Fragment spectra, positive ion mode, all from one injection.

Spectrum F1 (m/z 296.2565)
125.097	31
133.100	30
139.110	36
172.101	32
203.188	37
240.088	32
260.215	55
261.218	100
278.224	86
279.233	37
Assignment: Ion formula probably C18H34NO2+. Retention time: 1182 s.

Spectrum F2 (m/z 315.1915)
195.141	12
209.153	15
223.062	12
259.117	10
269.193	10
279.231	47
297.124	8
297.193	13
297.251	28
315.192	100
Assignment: Ion formula probably C18H28NaO3+. This ion alone may not settle the call. Retention time: 1183 s.

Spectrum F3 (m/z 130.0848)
61.031	28
89.061	100	C4H9O2+ (C2H3N lost)
Assignment: Ion formula probably C6H12NO2+. Retention time: 1185 s.

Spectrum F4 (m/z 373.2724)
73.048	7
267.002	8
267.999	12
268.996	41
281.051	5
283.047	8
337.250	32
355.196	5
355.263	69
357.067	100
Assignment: Ion formula probably C24H37O3+. Much of the strong signal is not assigned to this ion. Retention time: 1188 s.

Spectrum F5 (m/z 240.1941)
99.083	12
107.088	10
131.082	16
145.102	21	C11H13+ (C3H13NO2 lost)
159.116	14	C12H15+ (C2H11NO2 lost)
161.133	35	C12H17+ (C2H9NO2 lost)
187.149	100	C14H19+ (2 H2O + NH3 lost)
205.160	13	C14H21O+ (H2O + NH3 lost)
222.151	26
240.197	15	C14H26NO2+ precursor
Assignment: Ion formula probably C14H26NO2+. Retention time: 1190 s.

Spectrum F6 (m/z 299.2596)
135.081	21	C9H11O+ (C9H24O2 lost)
245.226	29	C18H29+ (3 H2O lost)
253.198	16
253.250	11	C17H33O+ (CH2O2 lost)
263.237	26	C18H31O+ (2 H2O lost)
281.050	15
281.206	11
281.246	80	C18H33O2+ (H2O lost)
283.049	100
299.263	14
Assignment: Ion formula probably C18H35O3+. A better scan would help confirm this. Retention time: 1197 s.
Ranked candidates for C18H34O3 [M+H]+: FA 18:1+1O, CCCCCCCCC1OC1CCCCCCCC(=O)O, p=0.18; 10-Oxooctadecanoic acid, CCCCCCCCC(=O)CCCCCCCCC(=O)O, p=0.07; 4-Oxooctadecanoic acid, CCCCCCCCCCCCCCC(=O)CCC(=O)O, p=0.04; other, p=0.71

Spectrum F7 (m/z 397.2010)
119.085	57	C9H11+
133.064	5	C9H9O+
199.109	4
223.154	4
263.126	6	C15H19O4+ (C9H10O lost)
265.162	6	C19H21O+ (C5H8O4 lost)
339.240	3
351.184	7
379.218	5
397.198	100	C24H29O5+ precursor
Assignment: Ion formula probably C24H29O5+. Retention time: 1198 s.

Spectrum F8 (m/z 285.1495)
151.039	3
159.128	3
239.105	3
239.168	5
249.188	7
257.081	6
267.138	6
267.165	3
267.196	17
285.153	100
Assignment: Precursor loses H2O to 267.138. Retention time: 1201 s.

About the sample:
MS platform: TripleTOF 5600
Treatment: 1 M NaCl (optimal)
Method: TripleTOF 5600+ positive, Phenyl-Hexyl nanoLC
Run type: medium control
Material: culture medium
Data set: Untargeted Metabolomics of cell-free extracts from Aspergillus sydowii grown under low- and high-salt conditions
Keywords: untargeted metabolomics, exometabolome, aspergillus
